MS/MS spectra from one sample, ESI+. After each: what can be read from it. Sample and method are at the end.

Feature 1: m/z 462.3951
151.0740	12
165.0908	8	C10H13O2+
166.0874	12	C9H12NO2+
203.1067	11	C13H15O2+
341.0191	5
415.3613	5
427.3582	15	C29H47O2+ loss of H2O + NH3
429.0803	8
444.3815	100	C29H50NO2+ loss of H2O
462.3922	97	C29H52NO3+ precursor
Interpretation: Best ion formula, uncertain: C29H52NO3+. Confidence 0.67. RT = 253 s

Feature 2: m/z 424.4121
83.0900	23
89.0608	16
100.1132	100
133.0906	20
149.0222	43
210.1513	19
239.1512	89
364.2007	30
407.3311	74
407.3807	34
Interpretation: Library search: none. No confident formula. Small ions: 100.1132 C6H14N+, 89.0608 C4H9O2+. RT = 250 s

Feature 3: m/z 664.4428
161.1320	40	C12H17+
201.1261	6
229.1221	5	C15H17O2+
265.2532	9	C18H33O+
283.1307	7
301.1457	14	C18H21O4+
329.1368	9	C19H21O5+
347.1500	20	C19H23O6+
629.4053	100	C37H57O8+ loss of H2O + NH3
664.4405	80	C37H62NO9+ precursor
Interpretation: Best ion formula, uncertain: C37H62NO9+. Confidence 0.64. RT = 223 s

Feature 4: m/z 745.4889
163.1114	4	C11H15O+
219.1744	100	C15H23O+
728.4626	13	C44H62N3O6+ loss of NH3
745.4881	90	C44H65N4O6+ precursor
Interpretation: Tentatively CC(C)(C)c1cc(Cn2c(=O)n(Cc3cc(C(C)(C)C)c(O)c(C(C)(C)C)c3)c(=O)n(Cc3cc(C(C)(C)C)c(O)c(C(C)(C)C)c3)c2=O)ccc1O (C44H61N3O6, [M+NH4]+). Class: Benzene and substituted derivatives. Confidence 0.67. RT = 258 s.
Possible structures for C44H61N3O6 [M+NH4]+ (probability): CC(C)(C)c1cc(Cn2c(=O)n(Cc3cc(C(C)(C)C)c(O)c(C(C)(C)C)c3)c(=O)n(Cc3cc(C(C)(C)C)c(O)c(C(C)(C)C)c3)c2=O)ccc1O, p=67% | none of these, p=33%

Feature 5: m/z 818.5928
184.0732	16	C5H15NO4P+
430.3940	2
604.4136	1
624.4807	2
759.4590	2
800.4690	3
800.5804	23	C44H83NO9P+ loss of H2O
800.6366	1
815.9776	1
818.5886	100	C44H85NO10P+ precursor
Interpretation: Best ion formula, uncertain: C44H85NO10P+. A better scan would help confirm this. Confidence 0.66. RT = 261 s

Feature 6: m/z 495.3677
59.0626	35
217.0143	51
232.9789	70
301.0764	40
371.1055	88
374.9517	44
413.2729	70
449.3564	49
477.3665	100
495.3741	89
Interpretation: The ion is C29H51O6+. Another ion of the same compound would help confirm this. RT = 237 s

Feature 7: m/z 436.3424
113.0568	6
149.0225	44	C8H5O3+
167.0323	7
184.0739	6	C9H12O4+•
293.1931	5
315.9920	19
391.2855	36	C24H39O4+ loss of C2H7N
419.3069	12
419.3200	7
436.3429	100	C26H46NO4+ precursor
Interpretation: Best ion formula, uncertain: C26H46NO4+. Class: Benzene and substituted derivatives. Confidence 0.84. RT = 250 s.
Possible structures for C26H42O4 [M+NH4]+ (probability): Diisononyl phthalate, CC(C)CCCCCCOC(=O)c1ccccc1C(=O)OCCCCCCC(C)C, p=28% | Dinonyl phthalate, CCCCCCCCCOC(=O)c1ccccc1C(=O)OCCCCCCCCC, p=5% | Octyl decyl phthalate, CCCCCCCCCCOC(=O)c1ccccc1C(=O)OCCCCCCCC, p=4% | none of these, p=63%

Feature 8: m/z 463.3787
139.0750	6	C8H11O2+
167.0667	5
177.0885	24
179.0755	7
399.3594	20
403.3532	7
417.3754	24	C28H49O2+ loss of CH2O2
427.3501	12
445.3667	100	C29H49O3+ loss of H2O
463.3762	99	C29H51O4+ precursor
Interpretation: Likely formula C29H50O4 ([M+H]+, ion C29H51O4+). A better scan would help confirm this. Confidence 0.81. RT = 212 s.
Possible structures for C29H50O4 [M+H]+ (probability): CC1=C(C)C(=O)C2(CCC(C)(O)CCCC(C)CCCC(C)CCCC(C)C)OC2(C)C1=O, p=11% | Alpha-Tocospiro A, CC(=O)C1(O)C(C)=C(C)C(=O)C12CCC(C)(CCCC(C)CCCC(C)CCCC(C)C)O2, p=10% | CC1=C(CCC(C)(O)CCCC(C)CCCC(C)CCCC(C)C)C(=O)C2(C)OC2(C)C1=O, p=10% | CC(=O)C12OC(C)(CCCC(C)CCCC(C)CCCC(C)C)CCC1(O)C(=O)C(C)=C2C, p=5% | CC1=C2CCC(C)(CCCC(C)CCCC(C)CCCC(C)C)OC23OC3(C)C(C)(O)C1=O, p=3% | none of these, p=61%

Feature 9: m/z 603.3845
59.0618	17
199.0239	100	C8H7O6+
Interpretation: Likely formula C33H56O8 ([M+Na]+, ion C33H56NaO8+). Another ion of the same compound would help confirm this. Confidence 0.88. RT = 239 s

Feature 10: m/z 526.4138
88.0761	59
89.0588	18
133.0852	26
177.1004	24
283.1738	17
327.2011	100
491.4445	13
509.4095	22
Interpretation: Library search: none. No confident formula. Small ions: 89.0588 C4H9O2+, 88.0761 C4H10NO+. RT = 248 s

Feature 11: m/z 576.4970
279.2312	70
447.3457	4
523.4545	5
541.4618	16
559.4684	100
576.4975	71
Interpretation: Likely formula C36H62O4 ([M+NH4]+, ion C36H66NO4+). RT = 246 s

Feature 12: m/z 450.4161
59.0630	18
89.0612	9
133.0868	9
151.0967	27	C6H15O4+
347.3161	100	C20H43O4+
415.3618	25
433.1642	21
433.3178	8
433.3969	36
450.4156	26	C25H56NO5+ precursor
Interpretation: Likely formula C25H52O5 ([M+NH4]+, ion C25H56NO5+). A better scan would help confirm this. Confidence 0.72. RT = 234 s

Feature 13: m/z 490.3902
55.0565	5
83.0847	4	C6H11+
100.1119	71	C6H14N+
391.2857	10	C24H39O4+ loss of C6H13N
490.3910	100	C30H52NO4+ precursor
Interpretation: Likely formula C30H51NO4 ([M+H]+, ion C30H52NO4+). Confidence 0.87. RT = 253 s

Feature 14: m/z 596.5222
195.0356	14
389.3761	4	C27H49O+
403.3557	5
515.4794	7	C35H63O2+ loss of CH7NO3
525.4583	12
525.4901	5	C33H65O4+ loss of C3H5NO
543.4763	100	C36H63O3+ loss of 2 H2O + NH3
561.4863	100	C36H65O4+ loss of H2O + NH3
579.4908	33
596.5253	14	C36H70NO5+ precursor
Interpretation: Best ion formula, uncertain: C36H70NO5+. Confidence 0.76. RT = 222 s

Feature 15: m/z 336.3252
81.0713	7	C6H9+
147.1166	8	C11H15+
195.0368	11
212.1981	7
237.0813	12
254.2489	6	C16H32NO+ loss of C6H10
301.2784	9
301.2943	12
319.2986	54	C22H39O+ loss of NH3
336.3280	100	C22H42NO+ precursor
Interpretation: Best ion formula, uncertain: C22H42NO+. Confidence 0.70. RT = 237 s

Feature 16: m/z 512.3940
335.3293	16	C23H43O+
379.3575	55	C25H47O2+
421.3693	100	C27H49O3+ loss of C2H5NO3
449.3508	14	C27H47NO4+•
449.3644	21	C28H49O4+ loss of CH5NO2
467.3745	62	C28H51O5+ loss of CH3NO
477.3560	34	C29H49O5+ loss of H2O + NH3
495.3506	16
495.3725	53	C29H51O6+ loss of NH3
512.3929	86	C29H54NO6+ precursor
Interpretation: Likely formula C29H50O6 ([M+NH4]+, ion C29H54NO6+). Confidence 0.84. RT = 238 s

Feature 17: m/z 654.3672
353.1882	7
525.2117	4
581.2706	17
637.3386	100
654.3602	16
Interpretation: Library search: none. Candidate ion formulas, none certain: C34H53N3NaO8+, score 0.26; C41H47F3N3O+, score 0.09. RT = 210 s

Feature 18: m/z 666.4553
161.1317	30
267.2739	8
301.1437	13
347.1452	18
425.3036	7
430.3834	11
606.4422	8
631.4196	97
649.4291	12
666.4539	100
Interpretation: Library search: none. No confident formula. Mass differences fit NH3 to 649.4291, H2O + NH3 to 631.4196. RT = 264 s

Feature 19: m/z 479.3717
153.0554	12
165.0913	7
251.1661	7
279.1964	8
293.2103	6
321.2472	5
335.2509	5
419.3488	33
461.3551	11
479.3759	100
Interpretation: Best ion formula, uncertain: C29H51O5+. A better scan would help confirm this. RT = 257 s

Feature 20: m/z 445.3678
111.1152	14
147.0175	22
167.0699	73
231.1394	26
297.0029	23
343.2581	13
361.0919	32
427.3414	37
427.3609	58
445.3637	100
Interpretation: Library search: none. No confident formula. Mass differences fit H2O to 427.3609. RT = 232 s

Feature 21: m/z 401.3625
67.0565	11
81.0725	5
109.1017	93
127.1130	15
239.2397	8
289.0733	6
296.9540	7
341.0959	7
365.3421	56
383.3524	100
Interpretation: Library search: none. Candidate ion formulas, none certain: C24H49O4+, score 0.94. The first would be C24H48O4 as [M+H]+. If C24H49O4+: fragments: 383.3524 C24H47O3+, 365.3421 C24H45O2+, 127.1130 C8H15O+, 109.1017 C8H13+. Mass differences fit H2O to 383.3524, 2 H2O to 365.3421. RT = 225 s

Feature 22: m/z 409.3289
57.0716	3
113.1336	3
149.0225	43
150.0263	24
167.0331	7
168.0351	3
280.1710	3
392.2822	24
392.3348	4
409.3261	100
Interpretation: Best ion formula, uncertain: C23H46NaO4+. Another ion of the same compound would help confirm this. RT = 247 s

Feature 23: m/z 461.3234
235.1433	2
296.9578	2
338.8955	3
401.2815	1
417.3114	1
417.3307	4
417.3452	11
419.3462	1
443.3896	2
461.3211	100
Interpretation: The ion is C26H46NaO5+. Another ion of the same compound would help confirm this. RT = 248 s

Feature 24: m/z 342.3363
149.1293	6
153.1287	10	C10H17O+
163.1485	8	C12H19+
199.1664	7
241.2155	9	C15H29O2+
301.1081	12
307.2967	10
307.3112	8
325.3115	100	C21H41O2+ loss of NH3
342.3403	41	C21H44NO2+ precursor
Interpretation: Best ion formula, uncertain: C21H44NO2+. Confidence 0.86. RT = 250 s

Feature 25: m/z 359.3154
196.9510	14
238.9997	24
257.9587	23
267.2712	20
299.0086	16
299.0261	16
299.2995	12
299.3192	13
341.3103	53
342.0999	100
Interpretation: The ion is C21H43O4+. A better scan would help confirm this. Some main peaks are unassigned, so the spectrum may be mixed. RT = 227 s

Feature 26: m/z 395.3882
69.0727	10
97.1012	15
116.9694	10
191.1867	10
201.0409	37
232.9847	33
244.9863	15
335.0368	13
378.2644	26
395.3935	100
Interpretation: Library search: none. No confident formula. Small ions: 97.1012 C7H13+. RT = 229 s

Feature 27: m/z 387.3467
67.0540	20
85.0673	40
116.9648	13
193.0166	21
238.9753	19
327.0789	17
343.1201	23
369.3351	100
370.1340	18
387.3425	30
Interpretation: Best ion formula, uncertain: C23H47O4+. RT = 247 s

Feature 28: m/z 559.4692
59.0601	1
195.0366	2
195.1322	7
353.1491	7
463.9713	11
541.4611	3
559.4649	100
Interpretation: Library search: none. No confident formula. Mass differences fit H2O to 541.4611. Small ions: 59.0601 C2H7N2+. RT = 238 s

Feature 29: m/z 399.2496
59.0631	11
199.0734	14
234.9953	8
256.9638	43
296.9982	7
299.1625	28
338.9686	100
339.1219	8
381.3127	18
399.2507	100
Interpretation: Best ion formula, uncertain: C18H40O7P+. RT = 217 s

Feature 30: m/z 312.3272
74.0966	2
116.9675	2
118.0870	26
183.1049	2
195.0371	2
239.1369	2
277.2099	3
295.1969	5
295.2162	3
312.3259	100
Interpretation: Best ion formula, uncertain: C20H42NO+. The call may need more than this one scan. RT = 263 s

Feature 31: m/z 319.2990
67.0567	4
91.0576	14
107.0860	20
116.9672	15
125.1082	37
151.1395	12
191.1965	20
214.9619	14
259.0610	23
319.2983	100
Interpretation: Best ion formula, uncertain: C22H39O+. A better scan would help confirm this. RT = 237 s

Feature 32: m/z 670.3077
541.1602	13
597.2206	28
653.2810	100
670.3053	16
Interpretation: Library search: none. Candidate ion formulas, none certain: C36H45N3NaO8+, score 0.20. Mass differences fit NH3 to 653.2810. RT = 230 s

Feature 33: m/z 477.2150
117.0096	7
147.0197	5	C5H8O3P+
165.0309	19	C5H10O4P+
183.0404	29
229.0026	67	C5H11O6P2+
372.9454	4
379.1086	15	C15H25O7P2+ loss of C7H14
435.1711	100	C19H33O7P2+ loss of C3H6
477.2144	46	C22H39O7P2+ precursor
Interpretation: Best ion formula, uncertain: C22H39O7P2+. Class: Benzene and substituted derivatives. Confidence 0.74. RT = 243 s

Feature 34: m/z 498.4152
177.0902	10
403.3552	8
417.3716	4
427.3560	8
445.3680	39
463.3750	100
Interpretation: Likely formula C29H52O5 ([M+NH4]+, ion C29H56NO5+). RT = 209 s

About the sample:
Sample origin: Homo sapiens
Material: blood plasma
Treatment: electroconvulsive therapy
Clinical group: treatment-resistant depression
Method: QTOF positive mode
Time: baseline before first ECT
Data set: Metabolomics Workbench ST000775 - GNPS - Michigan Biomarkers for Refractory Depression (Bluebird) metabolomics pilot study
